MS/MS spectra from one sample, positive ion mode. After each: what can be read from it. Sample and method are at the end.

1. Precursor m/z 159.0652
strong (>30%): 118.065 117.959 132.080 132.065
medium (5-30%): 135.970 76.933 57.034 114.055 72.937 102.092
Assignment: Likely inorganic or metal-containing ion. A better scan would help confirm this. Confidence 0.78. Observed at 171 s.

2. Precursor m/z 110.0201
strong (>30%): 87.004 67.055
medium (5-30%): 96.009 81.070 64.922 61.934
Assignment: Not annotated. Observed at 170 s.

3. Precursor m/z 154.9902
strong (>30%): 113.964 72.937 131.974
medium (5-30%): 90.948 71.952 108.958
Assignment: Likely inorganic or metal-containing ion. Confidence 0.80. Observed at 173 s.

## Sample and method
Organism or sample type: Homo sapiens
Instrument: Q Exactive
Sample: extract: methanol-water (4:1); time: Visit2; clinical group: sleep deprivation; material: blood plasma; sampling clock time: 5:20; method: C18 positive mode Q Exactive
Study: ONR Primary - Human-Plasma
Tags: GNPS, metabolomics, sleep, humans
Accession: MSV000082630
